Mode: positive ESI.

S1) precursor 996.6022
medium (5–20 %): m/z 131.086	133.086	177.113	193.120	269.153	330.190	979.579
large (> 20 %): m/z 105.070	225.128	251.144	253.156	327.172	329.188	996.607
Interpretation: Neutral losses: NH3 to 979.579. Fragments with one fitting formula: 131.086 C10H11+, 105.070 C8H9+. Elutes at 421 s.

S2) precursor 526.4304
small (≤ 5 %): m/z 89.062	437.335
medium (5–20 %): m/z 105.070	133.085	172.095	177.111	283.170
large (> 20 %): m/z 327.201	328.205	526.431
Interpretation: Likely formula C27H56O8 ([M+NH4]+, ion C27H60NO8+). Confidence 0.75. Elutes at 424 s.
Candidates for C27H56O8 [M+NH4]+, with the chance of each: CCCCCCCCCCCC(C)OCCOCCOCCOCCOCCOCCOCCO (in silico): 0.07 | CCCCC(CCCC)(CCCC)OCCOCCOCCOCCOCCOCCOCCO: 0.03 | CCCCCCC(CCCCCC)OCCOCCOCCOCCOCCOCCOCCO (in silico): 0.03 | CCCCCCCCCCC(CC)OCCOCCOCCOCCOCCOCCOCCO (in silico): 0.03 | other: 0.84
Peak assignments: 105.070 C8H9+ | 327.201 C14H31O8+ | 526.431 C27H60NO8+ precursor

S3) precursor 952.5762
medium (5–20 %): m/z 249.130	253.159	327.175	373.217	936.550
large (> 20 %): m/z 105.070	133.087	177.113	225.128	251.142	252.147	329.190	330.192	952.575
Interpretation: Fragments with one fitting formula: 105.070 C8H9+. Elutes at 424 s.

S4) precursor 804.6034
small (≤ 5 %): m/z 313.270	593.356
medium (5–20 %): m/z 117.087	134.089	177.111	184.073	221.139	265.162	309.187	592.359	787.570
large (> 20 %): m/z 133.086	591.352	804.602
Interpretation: Ion formula probably C40H86NO14+. Confidence 0.78. Elutes at 444 s.
Peak assignments: 133.086 C6H13O3+ | 184.073 C9H12O4+• | 221.139 C10H21O5+ | 309.187 C21H25O2+ | 592.359 C25H54NO14+ | 804.602 C40H86NO14+ precursor

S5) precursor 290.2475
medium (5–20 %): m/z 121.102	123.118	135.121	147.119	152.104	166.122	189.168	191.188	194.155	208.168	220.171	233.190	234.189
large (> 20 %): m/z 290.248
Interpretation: Likely formula C19H31NO ([M+H]+, ion C19H32NO+). Elutes at 447 s.

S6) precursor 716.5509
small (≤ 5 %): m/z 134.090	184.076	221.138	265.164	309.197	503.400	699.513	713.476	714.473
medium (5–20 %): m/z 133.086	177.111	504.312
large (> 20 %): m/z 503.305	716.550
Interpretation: Ion formula probably C36H78NO12+. Confidence 0.55. Elutes at 450 s.
Candidates for C36H74O12 [M+NH4]+, with the chance of each: CCCCCCCCCCCCCCOCCOCCOCCOCCOCCOCCOCCOCCOCCOCCOCCO: 0.24 | other: 0.76
Peak assignments: 133.086 C6H13O3+ | 184.076 C12H10NO+ | 221.138 C10H21O5+ | 265.164 C12H25O6+ | 503.305 C22H47O12+ | 716.550 C36H78NO12+ precursor

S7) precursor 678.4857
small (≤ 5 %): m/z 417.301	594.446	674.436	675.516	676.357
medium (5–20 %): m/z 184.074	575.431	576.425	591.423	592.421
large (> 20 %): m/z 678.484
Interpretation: Ion formula probably C37H70NNaO6P+. This scan alone may not settle the call. Confidence 0.70. Elutes at 452 s.
Peak assignments: 591.423 C35H60O5P+ | 678.484 C37H70NNaO6P+ precursor

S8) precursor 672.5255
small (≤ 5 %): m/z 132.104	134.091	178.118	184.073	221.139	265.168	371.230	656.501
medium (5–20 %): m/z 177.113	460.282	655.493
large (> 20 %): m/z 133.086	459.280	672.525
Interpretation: Ion formula probably C34H74NO11+. Confidence 0.53. Elutes at 454 s.
Peak assignments: 133.086 C6H13O3+ | 177.113 C8H17O4+ | 221.139 C10H21O5+ | 371.230 C16H35O9+ | 459.280 C20H43O11+ | 672.525 C34H74NO11+ precursor

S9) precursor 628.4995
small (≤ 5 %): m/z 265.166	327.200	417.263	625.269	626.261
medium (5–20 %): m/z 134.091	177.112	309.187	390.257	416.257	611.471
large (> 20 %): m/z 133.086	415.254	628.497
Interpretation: Likely formula C32H66O10 ([M+NH4]+, ion C32H70NO10+). Confidence 0.89. Elutes at 457 s.
Candidates for C32H66O10 [M+NH4]+, with the chance of each: CCCCCCCCCCCCCCOCCOCCOCCOCCOCCOCCOCCOCCOCCO: 0.39 | CCCCCCCCCCCCC(C)OCCOCCOCCOCCOCCOCCOCCOCCOCCO (in silico): 0.04 | other: 0.57
Peak assignments: 133.086 C6H13O3+ | 177.112 C8H17O4+ | 265.166 C12H25O6+ | 327.200 C14H31O8+ | 415.254 C18H39O10+ | 611.471 C32H67O10+ | 628.497 C32H70NO10+ precursor

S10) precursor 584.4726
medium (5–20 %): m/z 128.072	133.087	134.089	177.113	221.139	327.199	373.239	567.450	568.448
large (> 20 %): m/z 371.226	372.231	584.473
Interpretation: Likely formula C30H62O9 ([M+NH4]+, ion C30H66NO9+). This scan alone may not settle the call. Confidence 0.76. Elutes at 459 s.
Candidates for C30H62O9 [M+NH4]+, with the chance of each: CCCCCCCCCCCCCCOCCOCCOCCOCCOCCOCCOCCOCCO: 0.31 | CCCCCCCCCCCCC(C)OCCOCCOCCOCCOCCOCCOCCOCCO (in silico): 0.03 | other: 0.66
Peak assignments: 133.087 C6H13O3+ | 177.113 C8H17O4+ | 221.139 C10H21O5+ | 371.226 C16H35O9+ | 567.450 C30H63O9+ | 584.473 C30H66NO9+ precursor

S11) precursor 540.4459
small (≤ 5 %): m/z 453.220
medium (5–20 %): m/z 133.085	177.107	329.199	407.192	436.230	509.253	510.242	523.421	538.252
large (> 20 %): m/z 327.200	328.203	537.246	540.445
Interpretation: Ion formula probably C28H62NO8+. This scan alone may not settle the call. Elutes at 462 s.

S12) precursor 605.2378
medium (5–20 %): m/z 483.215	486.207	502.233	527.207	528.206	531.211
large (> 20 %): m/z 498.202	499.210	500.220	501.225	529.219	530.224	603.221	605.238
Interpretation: Likely formula C35H32N4O6 ([M+H]+, ion C35H33N4O6+). Likely class: Tetrapyrroles and derivatives. This scan alone may not settle the call. Confidence 0.76. Elutes at 488 s.
Peak assignments: 483.215 C29H29N3O4+• | 498.202 C29H28N3O5+ | 499.210 C31H31O6+ | 528.206 C34H28N2O4+• | 530.224 C34H30N2O4+• | 605.238 C35H33N4O6+ precursor

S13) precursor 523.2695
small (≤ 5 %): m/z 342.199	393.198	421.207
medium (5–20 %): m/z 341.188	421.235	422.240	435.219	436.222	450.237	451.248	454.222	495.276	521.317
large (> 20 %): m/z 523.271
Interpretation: Likely formula C32H34N4O3 ([M+H]+, ion C32H35N4O3+). Likely class: Tetrapyrroles and derivatives. This scan alone may not settle the call. Confidence 0.82. Elutes at 520 s.
Peak assignments: 341.188 C20H25N2O3+ | 393.198 C27H25N2O+ | 421.207 C29H27NO2+• | 421.235 C25H31N3O3+• | 435.219 C28H27N4O+ | 451.248 C29H31N4O+ | 495.276 C31H35N4O2+ | 523.271 C32H35N4O3+ precursor

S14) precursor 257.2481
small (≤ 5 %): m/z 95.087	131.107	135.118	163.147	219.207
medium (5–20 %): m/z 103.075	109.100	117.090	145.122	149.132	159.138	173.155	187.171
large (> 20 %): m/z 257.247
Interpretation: Ion formula probably C16H33O2+. Elutes at 520 s.

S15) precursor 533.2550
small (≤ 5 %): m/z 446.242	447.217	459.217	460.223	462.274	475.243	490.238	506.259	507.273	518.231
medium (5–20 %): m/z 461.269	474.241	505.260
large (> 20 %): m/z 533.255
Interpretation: Ion formula probably C33H33N4O3+. This scan alone may not settle the call. Confidence 0.60. Elutes at 527 s.
Peak assignments: 447.217 C29H27N4O+ | 459.217 C30H27N4O+ | 461.269 C31H33N4+ | 474.241 C31H30N4O+• | 505.260 C32H33N4O2+ | 518.231 C32H30N4O3+• | 533.255 C33H33N4O3+ precursor

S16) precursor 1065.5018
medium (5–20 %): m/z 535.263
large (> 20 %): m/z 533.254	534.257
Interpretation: Ion formula probably C66H65N8O6+. Another ion of the same compound would help confirm this. Some main peaks are unassigned, so the spectrum may be mixed. Elutes at 527 s.

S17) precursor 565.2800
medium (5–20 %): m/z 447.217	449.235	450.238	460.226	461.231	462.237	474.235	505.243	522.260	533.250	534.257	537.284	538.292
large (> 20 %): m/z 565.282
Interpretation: Likely formula C34H36N4O4 ([M+H]+, ion C34H37N4O4+). Likely class: Tetrapyrroles and derivatives. This scan alone may not settle the call. Confidence 0.84. Elutes at 530 s.
Candidates for C34H36N4O4 [M+H]+, with the chance of each: C=Cc1c2[nH]c(c1C)C=C1NC(=C3c4[nH]c(c(C)c4C(=O)C3C(=O)OC)C=c3[nH]c(c(C=O)c3CC)=C2)C(CC)C1C: 0.10 | C=Cc1c2[nH]c(c1C)C=C1NC(=C3c4[nH]c(c(C)c4C(=O)C3C(=O)OC)C=c3[nH]c(c(C)c3C)=C2)C(CCC=O)C1C: 0.04 | Aristophyll B, C=CC1=C(C)c2cc3[nH]c(cc4nc(cc5[nH]c(cc1n2)c(C)c5CC)C(C)=C4C(=O)OC)c(CCC(=O)OC)c3C: 0.04 | other: 0.82
Peak assignments: 447.217 C29H27N4O+ | 449.235 C29H29N4O+ | 450.238 C26H32N3O4+ | 461.231 C27H31N3O4+• | 474.235 C32H30N2O2+• | 537.284 C33H37N4O3+ | 565.282 C34H37N4O4+ precursor

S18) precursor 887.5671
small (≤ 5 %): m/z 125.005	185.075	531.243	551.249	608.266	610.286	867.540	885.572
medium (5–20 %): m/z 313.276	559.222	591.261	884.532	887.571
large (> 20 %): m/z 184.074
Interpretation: A weak lead: PC 42:10;O2, C50H80NO10P, [M+H]+. The selected precursor is its M+1 isotope peak. Confidence 0.59. Elutes at 543 s.

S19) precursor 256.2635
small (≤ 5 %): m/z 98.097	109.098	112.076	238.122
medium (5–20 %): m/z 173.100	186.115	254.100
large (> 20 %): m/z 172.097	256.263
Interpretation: Ion formula probably C16H34NO+. Elutes at 545 s.

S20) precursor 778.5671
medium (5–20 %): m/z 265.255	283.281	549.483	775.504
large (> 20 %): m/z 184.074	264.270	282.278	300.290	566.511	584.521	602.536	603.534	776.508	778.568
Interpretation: Neutral losses: C6H8O6 to 602.536. Elutes at 567 s.

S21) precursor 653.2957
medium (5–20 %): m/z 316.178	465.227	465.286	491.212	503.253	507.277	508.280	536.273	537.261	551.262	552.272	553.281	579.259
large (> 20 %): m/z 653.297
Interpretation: Likely formula C37H40N4O7 ([M+H]+, ion C37H41N4O7+). This scan alone may not settle the call. Confidence 0.74. Elutes at 567 s.
Peak assignments: 316.178 C15H26NO6+ | 537.261 C30H37N2O7+ | 551.262 C30H37N3O7+• | 553.281 C33H37N4O4+ | 579.259 C34H35N4O5+ | 653.297 C37H41N4O7+ precursor

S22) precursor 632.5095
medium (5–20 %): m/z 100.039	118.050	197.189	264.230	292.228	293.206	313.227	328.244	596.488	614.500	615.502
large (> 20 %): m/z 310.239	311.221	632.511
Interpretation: Likely formula C35H69NO8 ([M+H]+, ion C35H70NO8+). Confidence 0.89. Elutes at 602 s.
Peak assignments: 100.039 C4H6NO2+ | 118.050 C4H8NO3+ | 292.228 C18H30NO2+ | 310.239 C18H32NO3+ | 311.221 C18H31O4+ | 596.488 C35H66NO6+ | 614.500 C35H68NO7+ | 632.511 C35H70NO8+ precursor

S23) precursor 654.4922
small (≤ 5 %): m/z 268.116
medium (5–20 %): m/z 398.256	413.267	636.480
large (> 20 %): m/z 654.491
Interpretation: Ion formula C35H69NNaO8+; adduct and structure open. Another ion of the same compound would help confirm this. Elutes at 602 s.

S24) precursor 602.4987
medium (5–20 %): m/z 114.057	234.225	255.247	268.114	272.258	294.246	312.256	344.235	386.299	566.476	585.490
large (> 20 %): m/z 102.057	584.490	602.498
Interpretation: Ion formula probably C34H68NO7+. Elutes at 602 s.

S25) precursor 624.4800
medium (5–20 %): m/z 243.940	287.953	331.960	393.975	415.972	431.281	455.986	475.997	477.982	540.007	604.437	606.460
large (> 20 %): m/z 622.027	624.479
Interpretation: Ion formula probably C34H67NNaO7+. Another ion of the same compound would help confirm this. Some main peaks are unassigned, so the spectrum may be mixed. Elutes at 602 s.

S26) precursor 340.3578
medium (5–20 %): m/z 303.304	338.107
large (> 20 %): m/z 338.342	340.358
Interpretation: Ion formula C22H46NO+; adduct and structure open. Elutes at 626 s.

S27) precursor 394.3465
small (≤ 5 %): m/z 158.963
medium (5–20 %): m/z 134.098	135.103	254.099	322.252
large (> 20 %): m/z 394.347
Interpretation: [M+H]+ of C28H43N, probably DODPA, CC(C)(C)CC(C)(C)c1ccc(Nc2ccc(C(C)(C)CC(C)(C)C)cc2)cc1. Likely class: Benzene and substituted derivatives. Confidence 0.83. Elutes at 660 s.
Candidates for C28H43N [M+H]+, with the chance of each: DODPA, CC(C)(C)CC(C)(C)c1ccc(Nc2ccc(C(C)(C)CC(C)(C)C)cc2)cc1: 0.83 | other: 0.17
Peak assignments: 134.098 C9H12N+ | 322.252 C23H32N+ | 394.347 C28H44N+ precursor

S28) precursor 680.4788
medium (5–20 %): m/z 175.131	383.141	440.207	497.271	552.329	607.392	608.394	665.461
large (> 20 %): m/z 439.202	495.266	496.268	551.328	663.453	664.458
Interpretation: [M+NH4]+ of C42H63O4P, probably Tris(2,4-di-tert-butylphenyl)phosphate, CC(C)(C)c1ccc(OP(=O)(Oc2ccc(C(C)(C)C)cc2C(C)(C)C)Oc2ccc(C(C)(C)C)cc2C(C)(C)C)c(C(C)(C)C)c1. Likely class: Organic phosphoric acids and derivatives. Confidence 0.83. Elutes at 673 s.
Candidates for C42H63O4P [M+NH4]+, with the chance of each: Tris(2,4-di-tert-butylphenyl)phosphate, CC(C)(C)c1ccc(OP(=O)(Oc2ccc(C(C)(C)C)cc2C(C)(C)C)Oc2ccc(C(C)(C)C)cc2C(C)(C)C)c(C(C)(C)C)c1: 0.83 | other: 0.17
Peak assignments: 383.141 C22H24O4P+ | 439.202 C26H32O4P+ | 495.266 C30H40O4P+ | 551.328 C34H48O4P+ | 552.329 C33H47NO4P+ | 607.392 C38H56O4P+ | 663.453 C42H64O4P+

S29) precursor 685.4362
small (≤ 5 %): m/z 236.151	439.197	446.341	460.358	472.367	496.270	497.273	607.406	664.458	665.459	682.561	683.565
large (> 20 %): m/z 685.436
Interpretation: Ion formula probably C42H63NaO4P+. Another ion of the same compound would help confirm this. Elutes at 674 s.

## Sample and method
Source: Cyanobacteria
MS platform: maXis
Study: Cyanobacteria Plate 32 33 34
